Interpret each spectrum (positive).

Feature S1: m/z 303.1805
• (81.071 : 56) (C6H9+)
• (93.070 : 97) (C7H9+)
• (121.065 : 52) (C8H9O+)
• (137.024 : 85) (C7H5O3+)
• (137.060 : 64) (C8H9O2+)
• (147.117 : 75) (C11H15+)
• (153.018 : 95) (C7H5O4+)
• (175.112 : 68) (C12H15O+)
• (193.123 : 47) (C12H17O2+)
• (201.055 : 45)
• (217.123 : 86) (C14H17O2+)
• (229.050 : 100)
• (235.133 : 69) (C14H19O3+)
• (257.044 : 56)
-> Ion C15H27O6+, likely [M+H]+ of C15H26O6; structure open. CE 27.5.
Ranked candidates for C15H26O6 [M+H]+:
COC(=O)CC(O)C(C)CC=CCC(C)C(O)CC(=O)O (in silico) (9%)
CC=CCC(O)C(O)C(O)C1CCCC(CC(=O)OC)O1 (3%)
something else (88%)

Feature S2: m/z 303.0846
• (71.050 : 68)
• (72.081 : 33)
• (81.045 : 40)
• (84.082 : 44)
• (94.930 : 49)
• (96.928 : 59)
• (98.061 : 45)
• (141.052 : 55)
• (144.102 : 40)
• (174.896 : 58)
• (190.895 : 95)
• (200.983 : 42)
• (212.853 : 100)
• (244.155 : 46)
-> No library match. No formula scored well. By mass alone: 144.102 C7H14NO2+, 98.061 C5H8NO+, 81.045 C4H5N2+, 72.081 C4H10N+. CE 27.5.

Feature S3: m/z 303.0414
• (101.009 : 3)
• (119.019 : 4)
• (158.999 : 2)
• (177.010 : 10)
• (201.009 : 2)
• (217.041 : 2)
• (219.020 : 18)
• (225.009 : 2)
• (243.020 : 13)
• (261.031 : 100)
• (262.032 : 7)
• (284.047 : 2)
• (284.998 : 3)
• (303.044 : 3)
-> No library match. Tentative formulas, best first: C12H12N2NaO4S+, score 0.13. Precursor loses C2H2O to 261.031, C2H4O2 to 243.020. CE 27.5.

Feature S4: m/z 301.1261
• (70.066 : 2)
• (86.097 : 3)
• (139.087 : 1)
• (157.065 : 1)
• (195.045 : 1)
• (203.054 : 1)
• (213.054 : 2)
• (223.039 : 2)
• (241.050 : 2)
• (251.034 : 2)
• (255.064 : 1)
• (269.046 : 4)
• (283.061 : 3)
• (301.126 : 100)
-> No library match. No formula scored well. By mass alone: 139.087 C7H11N2O+, 86.097 C5H12N+. Possible markers: 86.097 (leucine or isoleucine immonium). CE 27.5.

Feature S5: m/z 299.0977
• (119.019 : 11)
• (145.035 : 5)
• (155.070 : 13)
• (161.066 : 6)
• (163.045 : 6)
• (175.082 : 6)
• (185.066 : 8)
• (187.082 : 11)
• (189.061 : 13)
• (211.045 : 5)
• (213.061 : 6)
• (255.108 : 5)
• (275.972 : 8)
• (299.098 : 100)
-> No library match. No formula scored well. Precursor loses CO2 to 255.108. CE 27.5.

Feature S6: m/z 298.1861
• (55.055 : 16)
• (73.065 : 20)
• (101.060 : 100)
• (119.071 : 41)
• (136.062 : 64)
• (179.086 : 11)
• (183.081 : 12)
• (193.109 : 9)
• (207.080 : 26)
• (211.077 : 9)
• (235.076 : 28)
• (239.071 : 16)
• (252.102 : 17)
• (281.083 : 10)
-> Ion formula probably C12H28NO7+. This spectrum alone may not be enough to confirm it. CE 27.5.

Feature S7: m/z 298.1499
• (55.055 : 10) (C4H7+)
• (59.050 : 27) (C3H7O+)
• (61.029 : 11) (C2H5O2+)
• (69.034 : 17) (C4H5O+)
• (73.066 : 20) (C4H9O+)
• (85.029 : 94) (C4H5O2+)
• (87.045 : 37) (C4H7O2+)
• (97.029 : 25) (C5H5O2+)
• (101.060 : 94) (C5H9O2+)
• (119.071 : 85) (C5H11O3+)
• (127.039 : 22) (C6H7O3+)
• (136.062 : 100)
• (145.050 : 49) (C6H9O4+)
• (163.060 : 11) (C6H11O5+)
-> Ion C11H24NO8+, likely [M+NH4]+ of C11H20O8; structure open. CE 27.5.

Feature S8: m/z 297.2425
• (55.055 : 11) (C4H7+)
• (67.055 : 63) (C5H7+)
• (69.071 : 16) (C5H9+)
• (79.055 : 10) (C6H7+)
• (81.071 : 75) (C6H9+)
• (83.086 : 9) (C6H11+)
• (93.070 : 15) (C7H9+)
• (95.086 : 100) (C7H11+)
• (107.086 : 10) (C8H11+)
• (109.102 : 36) (C8H13+)
• (113.096 : 18) (C7H13O+)
• (121.101 : 9) (C9H13+)
• (123.117 : 17) (C9H15+)
• (279.232 : 27) (C18H31O2+)
-> Tentatively the lipid FA 18:1;O2 (C18H34O4, [M+H-H2O]+). CE 27.5.

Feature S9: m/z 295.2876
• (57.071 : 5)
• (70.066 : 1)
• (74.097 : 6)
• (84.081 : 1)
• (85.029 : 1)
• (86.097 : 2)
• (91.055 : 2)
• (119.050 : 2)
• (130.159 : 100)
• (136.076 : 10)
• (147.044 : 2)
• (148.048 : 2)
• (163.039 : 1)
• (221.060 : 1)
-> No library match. No formula scored well. By mass alone: 130.159 C8H20N+. CE 27.5.

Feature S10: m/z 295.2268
• (55.055 : 22) (C4H7+)
• (67.055 : 36) (C5H7+)
• (69.071 : 37) (C5H9+)
• (79.055 : 30) (C6H7+)
• (81.034 : 48) (C5H5O+)
• (81.071 : 36) (C6H9+)
• (91.055 : 17) (C7H7+)
• (93.070 : 33) (C7H9+)
• (95.050 : 33) (C6H7O+)
• (95.086 : 18) (C7H11+)
• (105.070 : 23) (C8H9+)
• (107.086 : 26) (C8H11+)
• (151.112 : 27) (C10H15O+)
• (277.216 : 100) (C18H29O2+)
-> Tentatively the lipid FA 18:3;O (C18H30O3, [M+H]+). CE 27.5.

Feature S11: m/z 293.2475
• (55.055 : 10) (C4H7+)
• (67.055 : 96) (C5H7+)
• (69.071 : 10) (C5H9+)
• (79.055 : 12) (C6H7+)
• (81.071 : 100) (C6H9+)
• (93.070 : 11) (C7H9+)
• (95.086 : 68) (C7H11+)
• (107.086 : 10) (C8H11+)
• (109.102 : 38) (C8H13+)
• (121.102 : 7) (C9H13+)
• (123.117 : 25) (C9H15+)
• (137.133 : 11) (C10H17+)
• (261.221 : 9) (C18H29O+)
• (293.248 : 27) (precursor)
-> Tentatively the lipid FA 18:3 methyl ester (C19H32O2, [M+H]+). CE 27.5.

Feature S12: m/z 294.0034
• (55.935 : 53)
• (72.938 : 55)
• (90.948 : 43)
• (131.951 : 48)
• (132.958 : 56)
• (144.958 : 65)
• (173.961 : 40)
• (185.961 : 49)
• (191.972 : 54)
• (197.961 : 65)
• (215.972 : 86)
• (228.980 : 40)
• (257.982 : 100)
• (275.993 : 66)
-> Reads as inorganic or metal-containing ion. CE 27.5.

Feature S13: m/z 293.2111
• (55.055 : 30) (C4H7+)
• (67.055 : 50) (C5H7+)
• (69.071 : 37) (C5H9+)
• (79.055 : 47) (C6H7+)
• (81.034 : 59) (C5H5O+)
• (81.071 : 98) (C6H9+)
• (91.055 : 54) (C7H7+)
• (93.070 : 54) (C7H9+)
• (95.086 : 41) (C7H11+)
• (105.070 : 100) (C8H9+)
• (119.086 : 54) (C9H11+)
• (131.086 : 29) (C10H11+)
• (133.101 : 59) (C10H13+)
• (275.201 : 92) (C18H27O2+)
-> Ion C18H29O3+, likely [M+H]+ of C18H28O3; structure open. CE 27.5.

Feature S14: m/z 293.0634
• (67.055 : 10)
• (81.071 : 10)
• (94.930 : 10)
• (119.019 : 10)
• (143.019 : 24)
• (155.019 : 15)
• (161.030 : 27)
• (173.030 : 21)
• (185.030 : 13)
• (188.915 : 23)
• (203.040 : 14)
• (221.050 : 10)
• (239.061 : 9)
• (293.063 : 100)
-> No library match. No formula scored well. By mass alone: 81.071 C6H9+, 67.055 C5H7+. CE 27.5.

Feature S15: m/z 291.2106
• (81.071 : 11) (C6H9+)
• (93.070 : 10) (C7H9+)
• (105.070 : 15) (C8H9+)
• (119.086 : 13) (C9H11+)
• (157.101 : 10) (C12H13+)
• (169.101 : 10) (C13H13+)
• (183.117 : 9) (C14H15+)
• (193.101 : 9) (C15H13+)
• (197.132 : 9) (C15H17+)
• (207.117 : 10) (C16H15+)
• (221.133 : 12) (C17H17+)
• (235.148 : 18) (C18H19+)
• (249.164 : 9) (C19H21+)
• (291.211 : 100) (precursor)
-> Ion formula probably C22H27+. CE 27.5.

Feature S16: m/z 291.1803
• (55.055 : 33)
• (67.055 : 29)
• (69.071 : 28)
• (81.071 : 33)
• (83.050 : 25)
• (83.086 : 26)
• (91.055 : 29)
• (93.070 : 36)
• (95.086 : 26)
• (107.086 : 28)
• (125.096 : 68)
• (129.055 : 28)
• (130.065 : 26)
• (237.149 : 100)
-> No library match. No formula scored well. Precursor loses 3 H2O to 237.149. By mass alone: 130.065 C9H8N+, 129.055 C6H9O3+, 125.096 C8H13O+, 95.086 C7H11+, 91.055 C7H7+, 83.086 C6H11+, 83.050 C5H7O+. Possible markers: 130.065 (indole methylene), 91.055 (benzyl or tropylium). CE 27.5.

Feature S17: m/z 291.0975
• (118.066 : 12) (C8H8N+)
• (130.065 : 99) (C9H8N+)
• (132.081 : 35) (C9H10N+)
• (142.065 : 11) (C10H8N+)
• (146.060 : 19) (C9H8NO+)
• (159.092 : 93) (C10H11N2+)
• (170.060 : 35) (C11H8NO+)
• (184.076 : 18) (C12H10NO+)
• (185.071 : 44) (C11H9N2O+)
• (188.071 : 40) (C11H10NO2+)
• (201.102 : 14) (C12H13N2O+)
• (227.081 : 50) (C13H11N2O2+)
• (245.092 : 100) (C13H13N2O3+)
• (273.087 : 13) (C14H13N2O4+)
-> [M+H]+ of C14H14N2O5; best candidate, uncertain: Malonyltryptophan, O=C(O)CC(=O)NC(Cc1c[nH]c2ccccc12)C(=O)O. CE 27.5.
Ranked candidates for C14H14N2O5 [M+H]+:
Malonyltryptophan, O=C(O)CC(=O)NC(Cc1c[nH]c2ccccc12)C(=O)O (68%)
something else (32%)

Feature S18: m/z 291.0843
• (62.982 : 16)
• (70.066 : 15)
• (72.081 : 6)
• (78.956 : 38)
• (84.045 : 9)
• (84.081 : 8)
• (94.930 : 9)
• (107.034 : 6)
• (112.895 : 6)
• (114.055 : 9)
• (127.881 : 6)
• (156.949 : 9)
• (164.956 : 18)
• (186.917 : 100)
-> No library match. No formula scored well. By mass alone: 114.055 C5H8NO2+, 107.034 C3H7O4+, 84.081 C5H10N+, 84.045 C4H6NO+, 72.081 C4H10N+. CE 27.5.

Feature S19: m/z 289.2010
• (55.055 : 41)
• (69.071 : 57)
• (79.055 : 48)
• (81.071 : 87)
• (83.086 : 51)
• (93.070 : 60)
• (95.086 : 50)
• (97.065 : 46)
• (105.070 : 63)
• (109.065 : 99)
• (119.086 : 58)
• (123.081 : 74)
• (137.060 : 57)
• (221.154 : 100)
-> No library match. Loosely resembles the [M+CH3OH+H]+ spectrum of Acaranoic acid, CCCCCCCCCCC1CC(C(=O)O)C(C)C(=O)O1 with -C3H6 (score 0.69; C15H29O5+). Tentative formulas, best first: C15H29O5+, score 0.78. Top candidate: [M+H]+ of C15H28O5. Assuming C15H29O5+: fragment formulas: 221.154 C14H21O2+, 137.060 C8H9O2+, 123.081 C8H11O+, 119.086 C9H11+, 109.065 C7H9O+, 105.070 C8H9+, 97.065 C6H9O+, 95.086 C7H11+, 93.070 C7H9+, 83.086 C6H11+, 81.071 C6H9+, 79.055 C6H7+, 69.071 C5H9+, 55.055 C4H7+. CE 27.5.

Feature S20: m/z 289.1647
• (69.034 : 30) (C4H5O+)
• (81.034 : 28) (C5H5O+)
• (81.071 : 27) (C6H9+)
• (85.029 : 47) (C4H5O2+)
• (93.070 : 31) (C7H9+)
• (99.045 : 58) (C5H7O2+)
• (103.039 : 46) (C4H7O3+)
• (109.029 : 27) (C6H5O2+)
• (121.065 : 50) (C8H9O+)
• (127.039 : 100) (C6H7O3+)
• (147.117 : 26) (C11H15+)
• (217.122 : 52) (C14H17O2+)
• (235.133 : 53) (C14H19O3+)
• (253.144 : 26) (C14H21O4+)
-> Ion C14H25O6+, likely [M+H]+ of C14H24O6; structure open. CE 27.5.

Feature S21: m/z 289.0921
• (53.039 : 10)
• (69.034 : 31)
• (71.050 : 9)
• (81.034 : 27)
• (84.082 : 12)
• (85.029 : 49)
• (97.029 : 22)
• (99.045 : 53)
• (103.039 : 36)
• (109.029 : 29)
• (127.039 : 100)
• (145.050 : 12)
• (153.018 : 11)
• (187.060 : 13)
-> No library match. No formula scored well. Precursor loses C6H10O5 to 127.039, C6H12O6 to 109.029. By mass alone: 145.050 C6H9O4+, 127.039 C6H7O3+, 109.029 C6H5O2+, 103.039 C4H7O3+, 99.045 C5H7O2+, 97.029 C5H5O2+, 85.029 C4H5O2+. CE 27.5.

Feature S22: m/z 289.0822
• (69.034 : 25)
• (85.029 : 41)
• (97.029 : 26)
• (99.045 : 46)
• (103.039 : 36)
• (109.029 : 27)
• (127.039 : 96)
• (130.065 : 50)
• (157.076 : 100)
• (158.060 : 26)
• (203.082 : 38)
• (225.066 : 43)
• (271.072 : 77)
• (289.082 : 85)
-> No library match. Tentative formulas, best first: C14H13N2O5+, score 0.95. Top candidate: [M+H]+ of C14H12N2O5. Assuming C14H13N2O5+: main product ions: 271.072 C14H11N2O4+, 225.066 C13H9N2O2+, 203.082 C11H11N2O2+, 158.060 C10H8NO+, 157.076 C10H9N2+, 130.065 C9H8N+, 127.039 C6H7O3+, 109.029 C6H5O2+, 103.039 C4H7O3+, 99.045 C5H7O2+, 97.029 C5H5O2+, 85.029 C4H5O2+, 69.034 C4H5O+. Precursor loses H2O to 271.072, CH2O2 + H2O to 225.066, C3H2O3 to 203.082. CE 27.5.

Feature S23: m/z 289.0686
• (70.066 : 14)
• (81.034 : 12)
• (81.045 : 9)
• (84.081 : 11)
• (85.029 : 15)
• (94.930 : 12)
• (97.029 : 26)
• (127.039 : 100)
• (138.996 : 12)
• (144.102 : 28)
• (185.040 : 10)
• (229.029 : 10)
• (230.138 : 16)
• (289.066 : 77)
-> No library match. No formula scored well. By mass alone: 144.102 C7H14NO2+, 127.039 C6H7O3+, 97.029 C5H5O2+, 85.029 C4H5O2+, 84.081 C5H10N+, 81.045 C4H5N2+, 81.034 C5H5O+. CE 27.5.

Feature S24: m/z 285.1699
• (57.034 : 43) (C3H5O+)
• (67.055 : 40) (C5H7+)
• (79.055 : 37) (C6H7+)
• (81.034 : 86) (C5H5O+)
• (81.071 : 40) (C6H9+)
• (83.086 : 26) (C6H11+)
• (85.029 : 66) (C4H5O2+)
• (91.055 : 43) (C7H7+)
• (95.050 : 39) (C6H7O+)
• (105.070 : 33) (C8H9+)
• (119.086 : 29) (C9H11+)
• (193.123 : 85) (C12H17O2+)
• (211.133 : 61) (C12H19O3+)
• (285.170 : 100) (precursor)
-> Ion C15H25O5+, likely [M+H]+ of C15H24O5; structure open. CE 27.5.
Ranked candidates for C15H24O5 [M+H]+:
O=C(CCCCCCCc1ccco1)OCC(O)CO (in silico) (11%)
CCC=CCC1C(=O)CCC1CC(=O)OCC(O)CO (10%)
something else (79%)

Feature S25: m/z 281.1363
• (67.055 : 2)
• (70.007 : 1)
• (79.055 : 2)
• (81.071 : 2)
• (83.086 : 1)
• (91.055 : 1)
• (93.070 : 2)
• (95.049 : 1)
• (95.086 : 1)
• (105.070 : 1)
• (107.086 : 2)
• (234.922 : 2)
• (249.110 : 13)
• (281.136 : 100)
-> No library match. No formula scored well. Precursor loses CH4O to 249.110. By mass alone: 107.086 C8H11+, 105.070 C8H9+, 95.086 C7H11+, 95.049 C6H7O+, 93.070 C7H9+, 91.055 C7H7+, 83.086 C6H11+, 81.071 C6H9+. CE 27.5.

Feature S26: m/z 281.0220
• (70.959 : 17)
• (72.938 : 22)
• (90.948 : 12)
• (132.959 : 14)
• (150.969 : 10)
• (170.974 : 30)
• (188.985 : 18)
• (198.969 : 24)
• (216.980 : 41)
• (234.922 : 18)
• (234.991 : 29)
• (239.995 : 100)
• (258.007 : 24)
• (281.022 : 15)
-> Reads as inorganic or metal-containing ion. CE 27.5.

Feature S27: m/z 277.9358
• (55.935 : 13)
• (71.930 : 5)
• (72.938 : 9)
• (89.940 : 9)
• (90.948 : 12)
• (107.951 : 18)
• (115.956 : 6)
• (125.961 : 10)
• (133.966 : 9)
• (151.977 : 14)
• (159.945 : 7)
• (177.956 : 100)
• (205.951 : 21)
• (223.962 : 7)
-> Reads as inorganic or metal-containing ion. CE 27.5.

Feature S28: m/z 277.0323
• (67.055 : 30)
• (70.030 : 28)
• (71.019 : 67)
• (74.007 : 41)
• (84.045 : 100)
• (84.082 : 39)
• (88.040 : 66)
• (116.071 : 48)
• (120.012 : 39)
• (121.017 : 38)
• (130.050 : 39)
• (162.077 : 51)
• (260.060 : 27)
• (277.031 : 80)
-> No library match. No formula scored well. By mass alone: 130.050 C5H8NO3+, 116.071 C5H10NO2+, 88.040 C3H6NO2+, 84.045 C4H6NO+. Possible markers: 84.045 (glutamate or glutamine fragment). CE 27.5.

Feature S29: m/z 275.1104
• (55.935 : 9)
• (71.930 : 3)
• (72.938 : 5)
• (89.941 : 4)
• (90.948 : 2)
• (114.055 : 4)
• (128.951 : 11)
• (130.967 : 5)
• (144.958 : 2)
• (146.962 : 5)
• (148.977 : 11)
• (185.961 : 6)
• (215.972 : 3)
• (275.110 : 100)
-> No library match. No formula scored well. By mass alone: 114.055 C5H8NO2+. CE 27.5.

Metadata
Organism listed for the study: Begonia cucullata
Instrument: Q Exactive
Dataset: Reference metabolome of Begonia cucullata, several tissues, redundant spectra removed
